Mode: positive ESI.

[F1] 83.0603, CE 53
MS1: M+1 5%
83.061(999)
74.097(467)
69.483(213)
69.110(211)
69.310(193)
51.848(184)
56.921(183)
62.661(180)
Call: The ion is C4H7N2+. This scan alone may not settle the call. Much of the strong signal is not assigned to this ion. Retention 945 s.

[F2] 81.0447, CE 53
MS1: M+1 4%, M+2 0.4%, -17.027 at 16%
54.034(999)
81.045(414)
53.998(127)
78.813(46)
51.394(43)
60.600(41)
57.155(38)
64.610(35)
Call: Ion C4H5N2+, likely [M+H]+ of C4H4N2; structure open. Retention 945 s.
Peak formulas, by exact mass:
  54.034 C3H4N+ (loss of HCN)
  81.045 C4H5N2+ precursor
Structure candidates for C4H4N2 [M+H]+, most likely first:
  Pyrimidine, c1cncnc1 (29%)
  Pyridazine, c1ccnnc1 (7%)
  Pyrazine, c1cnccn1 (7%)
  other (57%)

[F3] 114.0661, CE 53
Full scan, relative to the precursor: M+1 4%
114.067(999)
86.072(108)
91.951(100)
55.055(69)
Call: Ion C4H8N3O+, likely [M+H]+ of C4H7N3O; structure open. Retention 945 s.

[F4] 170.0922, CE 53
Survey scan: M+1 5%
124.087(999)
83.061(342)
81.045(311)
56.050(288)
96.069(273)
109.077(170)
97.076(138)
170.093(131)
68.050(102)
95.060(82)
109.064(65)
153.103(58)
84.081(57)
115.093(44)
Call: Likely 1-Methyl-L-histidine, Cn1cnc(CC(N)C(=O)O)c1 (C7H11N3O2, [M+H]+). Retention 945 s.
Peak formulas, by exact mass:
  56.050 C3H6N+ (loss of C4H6N2O2)
  68.050 C4H6N+ (loss of C3H6N2O2)
  81.045 C4H5N2+ from *c1cn(C)cn1
  83.061 C4H7N2+ from *c1cn(C)cn1
  84.081 C5H10N+ (loss of C2H2N2O2)
  95.060 C5H7N2+ from *Cc1cn(C)cn1
  97.076 C5H9N2+ from *Cc1cn(C)cn1
  109.077 C6H9N2+ (loss of CH3NO2)
  124.087 C6H10N3+ (loss of CH2O2)
  170.093 C7H12N3O2+ precursor
Structure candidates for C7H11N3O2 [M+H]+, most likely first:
  1-Methyl-L-histidine, Cn1cnc(CC(N)C(=O)O)c1 (87%)
  other (13%)

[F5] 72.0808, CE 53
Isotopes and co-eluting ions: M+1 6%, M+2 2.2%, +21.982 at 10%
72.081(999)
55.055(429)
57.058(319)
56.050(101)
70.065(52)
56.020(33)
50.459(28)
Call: The ion is C4H10N+. Retention 945 s.
Peak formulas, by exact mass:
  55.055 C4H7+ (loss of NH3)
  56.050 C3H6N+ (loss of CH4)
  72.081 C4H10N+ precursor

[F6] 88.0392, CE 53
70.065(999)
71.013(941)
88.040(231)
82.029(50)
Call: The ion is C3H6NO2+. The spectrum may be mixed. Retention 945 s.

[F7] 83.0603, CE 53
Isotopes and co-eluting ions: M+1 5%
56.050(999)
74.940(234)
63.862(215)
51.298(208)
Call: Ion C4H7N2+, likely [M+H]+ of C4H6N2; structure open. This scan alone may not settle the call. Retention 948 s.
Peak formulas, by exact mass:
  56.050 C3H6N+ (loss of HCN)
Structure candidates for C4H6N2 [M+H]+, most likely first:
  Fomepizole, Cc1cn[nH]c1 (34%)
  4-methylimidazole, Cc1cnc[nH]1 (6%)
  other (60%)

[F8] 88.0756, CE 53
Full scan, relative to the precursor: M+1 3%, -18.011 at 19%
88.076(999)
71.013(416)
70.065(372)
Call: Ion C4H10NO+, likely [M+H]+ of C4H9NO; structure open. Retention 948 s.

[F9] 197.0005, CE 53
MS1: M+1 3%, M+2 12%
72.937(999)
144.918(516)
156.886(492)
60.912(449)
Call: Likely inorganic or metal-containing ion. Retention 948 s.

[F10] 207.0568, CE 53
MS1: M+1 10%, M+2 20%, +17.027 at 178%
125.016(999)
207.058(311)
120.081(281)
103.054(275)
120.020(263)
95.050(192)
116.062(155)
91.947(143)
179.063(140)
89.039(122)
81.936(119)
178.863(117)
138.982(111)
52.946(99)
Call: Mass differences fit CO to 179.063. Tentative formulas, best first: C11H12O2P+ 0.74; C12H12ClO+ 0.15. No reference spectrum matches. Retention 948 s.

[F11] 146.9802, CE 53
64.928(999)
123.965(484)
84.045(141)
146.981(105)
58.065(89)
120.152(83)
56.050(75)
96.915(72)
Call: Likely inorganic or metal-containing ion. Retention 949 s.

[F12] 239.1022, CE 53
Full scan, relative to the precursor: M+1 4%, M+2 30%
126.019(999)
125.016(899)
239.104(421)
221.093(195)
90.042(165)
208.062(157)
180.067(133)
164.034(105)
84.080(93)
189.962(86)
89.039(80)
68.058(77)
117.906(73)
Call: The ion is C13H17ClNO+. The selected precursor is its M+1 isotope peak. Retention 952 s.

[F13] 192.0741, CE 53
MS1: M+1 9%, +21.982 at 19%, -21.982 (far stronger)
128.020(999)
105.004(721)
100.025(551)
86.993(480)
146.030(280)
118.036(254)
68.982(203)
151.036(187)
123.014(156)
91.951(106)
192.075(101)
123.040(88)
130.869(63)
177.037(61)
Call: The ion is C7H11N3NaO2+. This ion alone may not settle the call. Much of the strong signal is not assigned to this ion. Retention 952 s.

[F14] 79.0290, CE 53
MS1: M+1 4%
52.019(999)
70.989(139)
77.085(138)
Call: Ion C4H3N2+, likely [M+H]+ of C4H2N2; structure open. Retention 952 s.
Peak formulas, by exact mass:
  52.019 C3H2N+ (loss of HCN)
Structure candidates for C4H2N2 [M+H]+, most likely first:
  fumaronitrile, N#CC=CC#N (12%)
  2,6-diazabicyclo[2.2.0]hexa-1(6),2,4-triene, c1nc2ncc1-2 (3%)
  other (85%)

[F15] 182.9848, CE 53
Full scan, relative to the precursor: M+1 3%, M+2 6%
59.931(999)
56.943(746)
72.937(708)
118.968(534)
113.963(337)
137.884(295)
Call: Likely inorganic or metal-containing ion. Retention 955 s.

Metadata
Species: Rattus norvegicus
MS platform: Thermo Q Exactive Orbitrap
Study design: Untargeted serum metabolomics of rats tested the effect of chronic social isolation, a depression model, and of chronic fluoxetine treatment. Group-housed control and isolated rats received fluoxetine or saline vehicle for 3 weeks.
Material: serum
Time: 3 weeks treatment
Health: control (group housed)
Treatment: fluoxetine
Dose: 15 mg/kg/day
Data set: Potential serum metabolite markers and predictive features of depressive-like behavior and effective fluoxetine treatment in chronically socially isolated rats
